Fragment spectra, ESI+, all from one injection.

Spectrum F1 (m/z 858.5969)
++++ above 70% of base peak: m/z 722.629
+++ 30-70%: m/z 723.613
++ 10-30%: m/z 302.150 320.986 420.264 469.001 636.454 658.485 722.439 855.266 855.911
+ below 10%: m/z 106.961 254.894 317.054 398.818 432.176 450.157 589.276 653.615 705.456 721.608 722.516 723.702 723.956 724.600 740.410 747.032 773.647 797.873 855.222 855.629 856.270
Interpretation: Best ion formula, uncertain: C50H85NO8P+. A better scan would help confirm this. Eluted at 698 s.

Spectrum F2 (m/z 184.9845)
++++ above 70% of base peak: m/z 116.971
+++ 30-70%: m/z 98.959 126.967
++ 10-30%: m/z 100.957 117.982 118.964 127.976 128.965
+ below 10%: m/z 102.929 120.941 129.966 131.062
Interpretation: Reads as inorganic or metal-containing ion. Confidence 0.80. Eluted at 710 s.

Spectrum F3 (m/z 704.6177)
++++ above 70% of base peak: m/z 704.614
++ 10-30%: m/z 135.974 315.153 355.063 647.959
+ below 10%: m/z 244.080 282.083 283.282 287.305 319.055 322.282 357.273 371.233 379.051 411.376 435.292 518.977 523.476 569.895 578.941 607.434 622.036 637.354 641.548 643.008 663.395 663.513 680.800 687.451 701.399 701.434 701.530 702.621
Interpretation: Best ion formula, uncertain: C42H83NNaO5+. This ion alone may not settle the call. Eluted at 712 s.

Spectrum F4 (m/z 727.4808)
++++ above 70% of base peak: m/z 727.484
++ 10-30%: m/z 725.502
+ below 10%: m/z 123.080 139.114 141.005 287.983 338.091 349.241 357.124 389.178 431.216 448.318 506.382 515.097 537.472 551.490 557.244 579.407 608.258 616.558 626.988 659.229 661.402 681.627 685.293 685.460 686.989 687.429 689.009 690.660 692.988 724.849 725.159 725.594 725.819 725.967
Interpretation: Best ion formula, uncertain: C38H73NaO9P+. This ion alone may not settle the call. Eluted at 725 s.

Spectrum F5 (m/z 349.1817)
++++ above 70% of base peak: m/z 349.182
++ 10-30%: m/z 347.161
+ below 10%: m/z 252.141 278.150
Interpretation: Best ion formula, uncertain: C18H23F2N4O+. A better scan would help confirm this. Eluted at 725 s.

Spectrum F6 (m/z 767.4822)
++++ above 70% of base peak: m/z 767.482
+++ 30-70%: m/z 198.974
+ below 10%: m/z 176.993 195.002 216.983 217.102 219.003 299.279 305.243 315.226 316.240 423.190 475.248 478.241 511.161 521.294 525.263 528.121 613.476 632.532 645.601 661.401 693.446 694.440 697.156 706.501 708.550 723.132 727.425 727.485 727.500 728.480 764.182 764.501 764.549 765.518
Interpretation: Best ion formula, uncertain: C40H73NaO10P+. Eluted at 726 s.

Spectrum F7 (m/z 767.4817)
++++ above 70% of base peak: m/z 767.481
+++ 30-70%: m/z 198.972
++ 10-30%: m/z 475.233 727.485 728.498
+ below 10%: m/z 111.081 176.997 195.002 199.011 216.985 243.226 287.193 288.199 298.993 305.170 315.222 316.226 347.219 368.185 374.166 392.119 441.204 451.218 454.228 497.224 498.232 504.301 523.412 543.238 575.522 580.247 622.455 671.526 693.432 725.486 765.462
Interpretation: Best ion formula, uncertain: C40H73NaO10P+. Eluted at 727 s.

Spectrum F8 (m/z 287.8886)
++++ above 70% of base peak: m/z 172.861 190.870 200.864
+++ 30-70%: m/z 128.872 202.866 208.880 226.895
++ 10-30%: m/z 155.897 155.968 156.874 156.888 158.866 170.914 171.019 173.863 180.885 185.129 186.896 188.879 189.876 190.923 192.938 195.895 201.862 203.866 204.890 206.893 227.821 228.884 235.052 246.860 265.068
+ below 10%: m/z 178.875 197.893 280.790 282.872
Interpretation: Best ion formula, uncertain: C5H4BrN3NaOS2+. A better scan would help confirm this. Much of the strong signal is not assigned to this ion. Eluted at 749 s.

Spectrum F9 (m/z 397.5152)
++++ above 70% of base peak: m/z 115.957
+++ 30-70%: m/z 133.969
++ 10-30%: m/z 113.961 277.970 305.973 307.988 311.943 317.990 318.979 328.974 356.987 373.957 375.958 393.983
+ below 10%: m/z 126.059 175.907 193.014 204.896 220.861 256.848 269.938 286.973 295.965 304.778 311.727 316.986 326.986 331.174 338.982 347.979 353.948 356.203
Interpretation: Reads as inorganic or metal-containing ion. A better scan would help confirm this. Confidence 0.70. Eluted at 763 s.

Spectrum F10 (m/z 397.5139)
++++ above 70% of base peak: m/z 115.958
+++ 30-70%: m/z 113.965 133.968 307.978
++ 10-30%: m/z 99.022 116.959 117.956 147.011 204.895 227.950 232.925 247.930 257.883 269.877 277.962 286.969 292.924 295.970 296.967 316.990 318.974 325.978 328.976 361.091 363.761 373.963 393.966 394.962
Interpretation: Reads as inorganic or metal-containing ion. A better scan would help confirm this. Confidence 0.73. Eluted at 772 s.

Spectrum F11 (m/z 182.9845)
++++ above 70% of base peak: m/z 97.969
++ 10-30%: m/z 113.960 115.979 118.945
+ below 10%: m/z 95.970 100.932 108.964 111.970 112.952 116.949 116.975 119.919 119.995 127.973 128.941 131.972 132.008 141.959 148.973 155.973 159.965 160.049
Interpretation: Reads as inorganic or metal-containing ion. Confidence 0.80. Eluted at 778 s.

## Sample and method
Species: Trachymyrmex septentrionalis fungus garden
Instrument: maXis
Sample metadata: method: C18 UHPLC, maXis Q-TOF ESI; extract: DCM:MeOH 2:1; material: fungus garden
Project: 20180213 NSF FGA metadata MassIVE
Accession: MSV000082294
